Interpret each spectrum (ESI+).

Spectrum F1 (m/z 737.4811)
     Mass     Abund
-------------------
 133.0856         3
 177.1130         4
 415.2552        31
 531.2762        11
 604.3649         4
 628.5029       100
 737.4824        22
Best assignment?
Ion formula probably C36H74KO12+. This ion alone may not settle the call. Retention time: 2.2 min.

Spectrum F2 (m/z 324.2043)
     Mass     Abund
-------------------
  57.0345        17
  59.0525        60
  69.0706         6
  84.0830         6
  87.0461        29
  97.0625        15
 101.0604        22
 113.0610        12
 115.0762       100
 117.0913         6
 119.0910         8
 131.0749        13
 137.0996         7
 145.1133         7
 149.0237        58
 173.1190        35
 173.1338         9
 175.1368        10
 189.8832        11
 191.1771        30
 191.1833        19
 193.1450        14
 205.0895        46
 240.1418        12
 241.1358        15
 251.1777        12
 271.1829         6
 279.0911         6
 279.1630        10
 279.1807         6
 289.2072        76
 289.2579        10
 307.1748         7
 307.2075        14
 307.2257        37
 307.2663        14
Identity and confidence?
By mass alone: 173.1338 C13H17+, 113.0610 C6H9O2+, 69.0706 C5H9+, 57.0345 C3H5O+. Formula: undetermined. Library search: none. Retention time: 2.4 min.

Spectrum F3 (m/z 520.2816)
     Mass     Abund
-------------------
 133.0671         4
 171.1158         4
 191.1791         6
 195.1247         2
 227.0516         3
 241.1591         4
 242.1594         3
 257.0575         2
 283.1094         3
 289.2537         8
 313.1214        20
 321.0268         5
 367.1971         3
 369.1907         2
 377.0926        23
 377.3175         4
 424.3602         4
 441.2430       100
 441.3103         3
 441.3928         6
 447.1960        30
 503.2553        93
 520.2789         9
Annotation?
Mass differences fit NH3 to 503.2553. Formula candidates: C27H42N3O5S+, score 0.26. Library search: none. Retention time: 2.1 min.

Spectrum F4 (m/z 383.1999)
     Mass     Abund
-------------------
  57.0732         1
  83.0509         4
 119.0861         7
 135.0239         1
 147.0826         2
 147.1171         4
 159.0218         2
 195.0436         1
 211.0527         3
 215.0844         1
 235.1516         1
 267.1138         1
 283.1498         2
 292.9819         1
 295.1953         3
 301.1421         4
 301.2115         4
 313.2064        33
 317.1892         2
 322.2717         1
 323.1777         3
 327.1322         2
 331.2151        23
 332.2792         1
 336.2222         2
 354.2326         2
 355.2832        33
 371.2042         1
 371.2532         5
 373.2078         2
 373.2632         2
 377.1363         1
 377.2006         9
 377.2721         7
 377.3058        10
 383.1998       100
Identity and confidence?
By mass alone: 147.1171 C11H15+, 119.0861 C9H11+. Formula: undetermined. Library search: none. Retention time: 2.3 min.

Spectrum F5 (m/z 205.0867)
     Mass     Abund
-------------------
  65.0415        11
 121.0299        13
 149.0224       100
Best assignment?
Ion formula probably C12H13O3+. May be an in-source fragment. Retention time: 2.5 min.

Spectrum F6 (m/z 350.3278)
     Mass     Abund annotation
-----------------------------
  89.0605        14
 133.0864         6
 151.0969       100 C6H15O4+
 313.2049         9
 331.2184         5
 333.3012        20 C19H41O4+ loss of NH3
 350.3260        15 C19H44NO4+ precursor
What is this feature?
Tentatively 2-[2-(2-tridecoxyethoxy)ethoxy]ethanol, CCCCCCCCCCCCCOCCOCCOCCO or a related isomer (C19H40O4, [M+NH4]+). Estimated probability 0.50. Retention time: 2.2 min.
Structure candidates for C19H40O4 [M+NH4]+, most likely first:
  2-[2-(2-tridecoxyethoxy)ethoxy]ethanol, CCCCCCCCCCCCCOCCOCCOCCO, p=50%
  other, p=50%

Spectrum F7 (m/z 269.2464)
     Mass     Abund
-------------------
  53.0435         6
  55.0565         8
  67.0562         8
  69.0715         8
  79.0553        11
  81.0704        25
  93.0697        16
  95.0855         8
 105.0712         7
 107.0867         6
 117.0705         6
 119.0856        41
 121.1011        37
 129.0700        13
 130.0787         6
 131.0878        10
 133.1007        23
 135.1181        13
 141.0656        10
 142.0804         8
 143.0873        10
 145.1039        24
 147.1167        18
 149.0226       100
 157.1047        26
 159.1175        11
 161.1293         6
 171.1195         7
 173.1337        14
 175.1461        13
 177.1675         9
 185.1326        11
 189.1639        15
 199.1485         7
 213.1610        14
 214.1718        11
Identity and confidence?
Ion formula probably C17H33O2+. Retention time: 2.5 min.

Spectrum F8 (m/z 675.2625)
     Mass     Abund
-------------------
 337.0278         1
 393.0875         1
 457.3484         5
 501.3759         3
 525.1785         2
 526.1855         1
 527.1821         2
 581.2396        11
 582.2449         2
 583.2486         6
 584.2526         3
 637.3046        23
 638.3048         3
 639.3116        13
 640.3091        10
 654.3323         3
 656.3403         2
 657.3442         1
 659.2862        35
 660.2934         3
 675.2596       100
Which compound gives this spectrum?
Ion formula probably C33H50KO8P2+. Retention time: 2.5 min.

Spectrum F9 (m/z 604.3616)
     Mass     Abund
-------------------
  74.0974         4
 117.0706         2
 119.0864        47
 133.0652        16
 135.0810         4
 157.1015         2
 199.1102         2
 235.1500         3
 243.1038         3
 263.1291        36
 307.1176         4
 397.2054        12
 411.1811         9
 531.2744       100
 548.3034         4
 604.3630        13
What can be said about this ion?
By mass alone: 119.0864 C9H11+. Formula candidates: C30H55NO9P+, score 0.22; C37H50NO6+, score 0.20. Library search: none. Retention time: 2.2 min.

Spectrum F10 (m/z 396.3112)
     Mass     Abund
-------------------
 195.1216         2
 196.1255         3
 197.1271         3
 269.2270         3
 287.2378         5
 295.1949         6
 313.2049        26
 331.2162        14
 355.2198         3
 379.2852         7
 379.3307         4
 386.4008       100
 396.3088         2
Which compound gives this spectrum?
Ion formula probably C23H42NO4+. This ion alone may not settle the call. Much of the strong signal is not assigned to this ion. Retention time: 2.2 min.

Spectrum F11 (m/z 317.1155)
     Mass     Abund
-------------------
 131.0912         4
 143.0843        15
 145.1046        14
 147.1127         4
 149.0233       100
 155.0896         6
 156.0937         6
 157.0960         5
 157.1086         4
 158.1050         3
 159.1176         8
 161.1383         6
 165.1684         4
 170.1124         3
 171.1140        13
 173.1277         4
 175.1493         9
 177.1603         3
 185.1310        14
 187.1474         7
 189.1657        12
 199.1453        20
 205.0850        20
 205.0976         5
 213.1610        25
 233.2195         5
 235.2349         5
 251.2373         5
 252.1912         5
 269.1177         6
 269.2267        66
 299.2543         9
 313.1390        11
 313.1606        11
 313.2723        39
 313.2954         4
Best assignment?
Ion formula C16H22KO4+; adduct and structure open. A better scan would help confirm this. Retention time: 2.5 min.

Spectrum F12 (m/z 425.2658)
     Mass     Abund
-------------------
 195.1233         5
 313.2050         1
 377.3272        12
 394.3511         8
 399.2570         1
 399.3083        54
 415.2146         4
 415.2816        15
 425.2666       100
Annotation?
Ion formula probably C25H38NaO4+. This ion alone may not settle the call. Retention time: 2.1 min.

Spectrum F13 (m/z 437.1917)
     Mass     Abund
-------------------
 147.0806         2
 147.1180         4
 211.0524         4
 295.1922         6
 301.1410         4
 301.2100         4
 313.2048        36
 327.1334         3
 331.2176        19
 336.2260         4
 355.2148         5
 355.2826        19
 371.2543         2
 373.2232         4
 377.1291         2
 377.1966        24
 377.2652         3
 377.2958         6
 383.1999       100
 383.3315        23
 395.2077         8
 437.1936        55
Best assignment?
Formula candidates: C22H30KN4O3+, score 0.64. The first would be C22H30N4O3 as [M+K]+. If C22H30KN4O3+: fragment formulas: 373.2232 C20H29N4O3+, 355.2148 C20H27N4O2+, 301.1410 C14H22KN4O+. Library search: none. Retention time: 2.3 min.

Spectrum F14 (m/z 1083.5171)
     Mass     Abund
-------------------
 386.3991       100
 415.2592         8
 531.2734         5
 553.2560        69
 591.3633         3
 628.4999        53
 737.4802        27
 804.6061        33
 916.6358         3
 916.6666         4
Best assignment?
Ion formula probably C66H76NaO12+. This ion alone may not settle the call. Much of the strong signal is not assigned to this ion. Retention time: 2.2 min.

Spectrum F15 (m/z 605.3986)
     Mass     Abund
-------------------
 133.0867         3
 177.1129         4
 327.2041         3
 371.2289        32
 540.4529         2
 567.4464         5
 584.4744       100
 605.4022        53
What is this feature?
Ion formula probably C30H62KO9+. This ion alone may not settle the call. Much of the strong signal is not assigned to this ion. Retention time: 2.3 min.

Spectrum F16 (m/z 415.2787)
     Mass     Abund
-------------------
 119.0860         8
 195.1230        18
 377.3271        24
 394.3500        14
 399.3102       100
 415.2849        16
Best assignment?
Ion formula probably C21H44KO5+. This ion alone may not settle the call. Much of the strong signal is not assigned to this ion. Retention time: 2.1 min.

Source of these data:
Species: Mus musculus
Time: 1 year old
Material: retinal tissue
Method: QTOF positive mode
Genotype: ABCA1/ABCG1 double knockout, RPE specific (Tyrosinase Cre)
Sex: male
Study: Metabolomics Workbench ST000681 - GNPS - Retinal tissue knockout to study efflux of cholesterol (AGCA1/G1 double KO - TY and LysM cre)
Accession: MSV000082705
